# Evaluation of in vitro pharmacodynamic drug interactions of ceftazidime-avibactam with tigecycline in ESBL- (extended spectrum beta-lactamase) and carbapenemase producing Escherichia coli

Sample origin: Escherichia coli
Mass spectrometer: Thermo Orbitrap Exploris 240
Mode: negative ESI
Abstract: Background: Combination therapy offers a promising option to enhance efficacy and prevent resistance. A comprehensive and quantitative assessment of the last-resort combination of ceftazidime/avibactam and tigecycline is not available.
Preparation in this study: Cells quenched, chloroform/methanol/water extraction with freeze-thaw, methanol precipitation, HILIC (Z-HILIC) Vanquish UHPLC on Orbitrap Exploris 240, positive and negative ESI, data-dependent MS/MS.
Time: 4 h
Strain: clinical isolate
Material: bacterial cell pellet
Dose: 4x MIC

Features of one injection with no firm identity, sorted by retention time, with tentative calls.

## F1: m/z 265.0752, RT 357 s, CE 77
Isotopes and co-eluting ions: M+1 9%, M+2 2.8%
{59.014,1.000 [C2H3O2-]  85.055,0.184  101.985,0.163  139.071,0.180  141.172,0.190}
What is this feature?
Ion formula probably C10H17O6S-. A better scan would help confirm this.

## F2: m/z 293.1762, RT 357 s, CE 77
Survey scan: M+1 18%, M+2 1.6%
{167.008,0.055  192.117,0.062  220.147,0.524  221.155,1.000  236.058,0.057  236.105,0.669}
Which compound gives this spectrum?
Ranked ion formulas (unconfirmed): C17H25O4-, score 0.89. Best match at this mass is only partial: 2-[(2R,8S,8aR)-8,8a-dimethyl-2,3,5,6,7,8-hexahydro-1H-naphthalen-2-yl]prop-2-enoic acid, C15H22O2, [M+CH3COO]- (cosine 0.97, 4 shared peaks).

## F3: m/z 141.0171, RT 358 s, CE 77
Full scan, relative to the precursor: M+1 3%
{59.014,1.000 [C2H3O2-]}
Which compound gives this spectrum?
Ion formula probably C4H6NaO4-. This ion alone may not settle the call.

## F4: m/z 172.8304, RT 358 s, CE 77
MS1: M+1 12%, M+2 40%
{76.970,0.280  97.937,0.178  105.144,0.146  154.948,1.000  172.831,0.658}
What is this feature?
Reads as inorganic or metal-containing ion.

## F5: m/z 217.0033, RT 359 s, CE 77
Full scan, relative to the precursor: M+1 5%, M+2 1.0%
{59.014,1.000 [C2H3O2-]  174.993,0.284 [C2H7O7S-]  217.004,0.089 [C4H9O8S- precursor]}
Identity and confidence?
Ion formula probably C4H9O8S-. This ion alone may not settle the call.

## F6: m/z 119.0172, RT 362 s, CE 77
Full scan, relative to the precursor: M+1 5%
{59.967,0.107  60.975,0.130 [CHOS-]  76.970,0.534 [CHO2S-]  119.017,1.000 [C4H7O2S- precursor]}
What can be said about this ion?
Ion formula probably C4H7O2S-. Class: Sulfonyls.

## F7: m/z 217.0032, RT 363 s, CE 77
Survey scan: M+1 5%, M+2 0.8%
{59.014,1.000 [C2H3O2-]  174.993,0.294 [C2H7O7S-]  217.004,0.067 [C4H9O8S- precursor]}
Identity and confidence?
Ion formula probably C4H9O8S-. This ion alone may not settle the call.

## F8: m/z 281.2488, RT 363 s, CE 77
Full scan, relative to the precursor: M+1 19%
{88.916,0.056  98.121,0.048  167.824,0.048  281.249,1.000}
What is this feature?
The ion is C18H33O2-.
